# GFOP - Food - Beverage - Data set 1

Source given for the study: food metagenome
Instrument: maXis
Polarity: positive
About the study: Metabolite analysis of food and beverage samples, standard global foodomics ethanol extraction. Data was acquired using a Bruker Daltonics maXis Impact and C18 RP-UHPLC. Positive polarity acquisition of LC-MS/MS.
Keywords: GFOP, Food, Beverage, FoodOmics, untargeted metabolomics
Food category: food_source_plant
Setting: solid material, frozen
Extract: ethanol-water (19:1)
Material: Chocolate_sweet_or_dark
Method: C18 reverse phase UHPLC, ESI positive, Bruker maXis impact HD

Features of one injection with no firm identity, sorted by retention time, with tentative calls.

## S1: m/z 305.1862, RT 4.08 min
- 112.1144		4
- 120.0826		20
- 131.0487		6
- 146.0977		100 [C10H12N+]
- 147.1009		14
- 164.1073		6 [C10H14NO+]
- 192.1024		78 [C11H14NO2+]
- 193.1067		5
Annotation: C17H25N2O3+; most likely C17H24N2O3 as [M+H]+. No structure assigned. Class: Carboxylic acids and derivatives.

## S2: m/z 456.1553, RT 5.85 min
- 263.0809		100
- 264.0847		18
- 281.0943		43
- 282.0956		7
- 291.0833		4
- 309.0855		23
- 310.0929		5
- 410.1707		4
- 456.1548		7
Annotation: Formula: undetermined. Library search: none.

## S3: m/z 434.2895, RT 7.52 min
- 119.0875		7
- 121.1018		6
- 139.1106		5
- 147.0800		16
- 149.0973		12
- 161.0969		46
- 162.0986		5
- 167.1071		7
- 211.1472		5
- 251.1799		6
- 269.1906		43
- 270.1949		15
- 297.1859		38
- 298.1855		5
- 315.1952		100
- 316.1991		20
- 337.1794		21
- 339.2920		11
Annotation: Ion formula probably C25H40NO5+. Another ion of the same compound would help confirm this.

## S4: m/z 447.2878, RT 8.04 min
- 98.9850		18 [H4O4P+]
- 155.0110		100 [C3H8O5P+]
- 156.0160		5
- 183.0421		65 [C5H12O5P+]
- 184.0496		4
- 337.2019		3
Annotation: Tentatively the lipid LPA 20:1 (C23H45O7P, [M+H-H2O]+). Another ion of the same compound would help confirm this.

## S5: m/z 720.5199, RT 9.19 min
- 95.0875		3
- 109.1007		5 [C8H13+]
- 115.0870		15
- 223.0719		4
- 239.2376		5 [C16H31O+]
- 240.1019		4
- 265.2523		6
- 306.2758		4
- 308.2969		8 [C20H38NO+]
- 333.2876		7
- 351.3022		15 [C19H44O3P+]
- 476.3149		5 [C24H47NO6P+]
- 494.3235		4
- 576.4995		4
- 577.5197		100 [C37H69O4+]
- 578.5217		36
- 579.5245		7
- 720.5152		19 [precursor]
Annotation: Ion formula probably C38H75NO9P+.

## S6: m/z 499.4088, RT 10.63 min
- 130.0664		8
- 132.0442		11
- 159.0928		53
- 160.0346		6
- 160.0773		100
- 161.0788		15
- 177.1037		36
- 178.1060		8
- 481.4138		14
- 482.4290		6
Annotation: Small ions: 159.0928 C10H11N2+, 130.0664 C9H8N+. Often a marker: 159.0928 (tryptophan immonium); isomers are possible. Formula: undetermined. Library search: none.

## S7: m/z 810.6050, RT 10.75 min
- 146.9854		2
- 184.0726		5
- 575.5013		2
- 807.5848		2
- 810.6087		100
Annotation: Composition C46H85NO8P+; not identified further. This scan alone may not settle the call.

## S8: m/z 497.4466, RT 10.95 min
- 144.0815		100 [C10H10N+]
- 145.0856		13
- 161.1102		4
- 336.8039		3
- 494.5352		4
- 494.5684		8
- 495.5343		4
Annotation: Tentatively Tricosanoic acid tryptamide, CCCCCCCCCCCCCCCCCCCCCCC(=O)NCCc1c[nH]c2ccccc12 or a related isomer (C33H56N2O, [M+H]+).
Chance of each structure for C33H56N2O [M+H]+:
  61% Tricosanoic acid tryptamide, CCCCCCCCCCCCCCCCCCCCCCC(=O)NCCc1c[nH]c2ccccc12
  39% something else
